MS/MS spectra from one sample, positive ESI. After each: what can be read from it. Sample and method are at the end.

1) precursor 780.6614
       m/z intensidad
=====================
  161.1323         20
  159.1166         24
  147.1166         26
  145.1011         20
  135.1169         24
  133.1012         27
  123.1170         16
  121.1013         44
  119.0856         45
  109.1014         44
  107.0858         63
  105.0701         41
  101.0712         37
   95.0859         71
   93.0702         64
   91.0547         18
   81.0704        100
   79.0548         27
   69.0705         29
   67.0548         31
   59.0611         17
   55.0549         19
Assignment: Low-mass fragments fit 119.0856 C9H11+, 107.0858 C8H11+, 95.0859 C7H11+, 93.0702 C7H9+, 81.0704 C6H9+. Retention time: 9.0 min.

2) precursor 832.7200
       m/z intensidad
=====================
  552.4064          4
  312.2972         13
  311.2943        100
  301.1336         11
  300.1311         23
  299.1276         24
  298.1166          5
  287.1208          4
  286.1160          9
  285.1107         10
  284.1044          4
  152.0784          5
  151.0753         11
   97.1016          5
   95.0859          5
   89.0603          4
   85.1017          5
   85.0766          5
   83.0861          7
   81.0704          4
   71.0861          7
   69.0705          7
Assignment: Low-mass fragments fit 85.0766 C4H9N2+, 83.0861 C6H11+, 71.0861 C5H11+. Retention time: 9.3 min.

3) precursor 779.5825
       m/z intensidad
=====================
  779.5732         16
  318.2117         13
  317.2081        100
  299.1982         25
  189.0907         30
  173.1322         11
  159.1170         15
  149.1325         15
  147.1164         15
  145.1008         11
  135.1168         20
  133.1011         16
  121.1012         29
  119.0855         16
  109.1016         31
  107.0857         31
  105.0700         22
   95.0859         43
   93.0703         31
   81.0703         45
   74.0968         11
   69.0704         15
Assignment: Low-mass fragments fit 109.1016 C8H13+, 107.0857 C8H11+, 95.0859 C7H11+, 93.0703 C7H9+, 81.0703 C6H9+. Retention time: 10.2 min.

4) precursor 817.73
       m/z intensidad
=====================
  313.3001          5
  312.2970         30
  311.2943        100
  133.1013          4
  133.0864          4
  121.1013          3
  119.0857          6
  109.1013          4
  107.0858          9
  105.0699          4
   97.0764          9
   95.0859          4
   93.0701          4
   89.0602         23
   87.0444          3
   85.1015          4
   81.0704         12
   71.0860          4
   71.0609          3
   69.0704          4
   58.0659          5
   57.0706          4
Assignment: Low-mass fragments fit 119.0857 C9H11+, 107.0858 C8H11+, 97.0764 C5H9N2+, 89.0602 C4H9O2+, 81.0704 C6H9+. Commonly read as 89.0602 (polyethylene glycol unit), though other structures fit. Retention time: 9.2 min.

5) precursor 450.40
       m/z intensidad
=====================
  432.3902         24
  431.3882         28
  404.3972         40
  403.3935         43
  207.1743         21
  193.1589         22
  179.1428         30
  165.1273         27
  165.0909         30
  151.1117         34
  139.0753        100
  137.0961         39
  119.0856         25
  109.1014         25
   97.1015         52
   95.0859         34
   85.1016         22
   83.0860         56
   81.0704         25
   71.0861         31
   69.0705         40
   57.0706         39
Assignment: Low-mass fragments fit 151.1117 C10H15O+, 137.0961 C9H13O+, 97.1015 C7H13+, 83.0860 C6H11+, 69.0705 C5H9+. Retention time: 8.9 min.

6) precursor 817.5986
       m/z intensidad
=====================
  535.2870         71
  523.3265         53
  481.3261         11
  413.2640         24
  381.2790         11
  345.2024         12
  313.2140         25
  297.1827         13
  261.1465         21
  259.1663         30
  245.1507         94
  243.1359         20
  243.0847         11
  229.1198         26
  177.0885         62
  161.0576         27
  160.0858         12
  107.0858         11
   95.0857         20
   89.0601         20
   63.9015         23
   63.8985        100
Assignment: Low-mass fragments fit 107.0858 C8H11+, 95.0857 C7H11+, 89.0601 C4H9O2+. Commonly read as 89.0601 (polyethylene glycol unit), though other structures fit. Retention time: 8.5 min.

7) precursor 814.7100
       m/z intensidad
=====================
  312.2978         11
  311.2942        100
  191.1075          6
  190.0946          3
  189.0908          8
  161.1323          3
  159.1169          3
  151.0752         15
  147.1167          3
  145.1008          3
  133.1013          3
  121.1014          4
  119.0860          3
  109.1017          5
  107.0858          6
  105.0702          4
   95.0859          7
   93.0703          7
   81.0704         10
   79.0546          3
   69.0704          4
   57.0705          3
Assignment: Low-mass fragments fit 107.0858 C8H11+, 95.0859 C7H11+, 93.0703 C7H9+, 81.0704 C6H9+. Retention time: 9.2 min.

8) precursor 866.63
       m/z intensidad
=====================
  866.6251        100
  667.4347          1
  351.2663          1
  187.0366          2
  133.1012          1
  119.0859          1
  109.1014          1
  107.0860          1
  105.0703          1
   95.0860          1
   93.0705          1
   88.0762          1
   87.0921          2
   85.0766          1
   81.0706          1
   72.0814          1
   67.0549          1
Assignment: Low-mass fragments fit 107.0860 C8H11+, 105.0703 C8H9+, 95.0860 C7H11+, 88.0762 C4H10NO+, 87.0921 C4H11N2+. Retention time: 8.6 min.

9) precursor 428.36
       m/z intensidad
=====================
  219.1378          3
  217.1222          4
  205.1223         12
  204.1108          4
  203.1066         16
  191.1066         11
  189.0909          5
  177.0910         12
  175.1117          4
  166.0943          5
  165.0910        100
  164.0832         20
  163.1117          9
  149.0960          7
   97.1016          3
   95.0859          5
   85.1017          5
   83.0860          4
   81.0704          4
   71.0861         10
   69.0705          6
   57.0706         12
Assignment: Low-mass fragments fit 163.1117 C11H15O+, 149.0960 C10H13O+, 85.1017 C6H13+. Retention time: 9.8 min.

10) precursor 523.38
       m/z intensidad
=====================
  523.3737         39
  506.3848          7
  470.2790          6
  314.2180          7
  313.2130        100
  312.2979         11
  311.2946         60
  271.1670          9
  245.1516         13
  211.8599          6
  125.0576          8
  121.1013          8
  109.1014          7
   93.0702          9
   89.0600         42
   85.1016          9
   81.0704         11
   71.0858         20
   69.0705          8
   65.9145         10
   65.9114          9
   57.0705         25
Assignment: Low-mass fragments fit 93.0702 C7H9+, 89.0600 C4H9O2+, 85.1016 C6H13+, 81.0704 C6H9+, 71.0858 C5H11+. Commonly read as 89.0600 (polyethylene glycol unit), though other structures fit. Retention time: 10.8 min.

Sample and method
Sample origin: Euphorbiaceae
Acquired on: Q-Exactive Plus
Preparation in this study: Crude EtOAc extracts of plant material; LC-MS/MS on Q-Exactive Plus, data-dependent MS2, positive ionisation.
Setting: New Caledonia
Method: Q-Exactive Plus, ddMS2, positive mode
Material: plant crude extract
Extract: ethyl acetate
Project: New Caledonian Euphorbiaceae part2
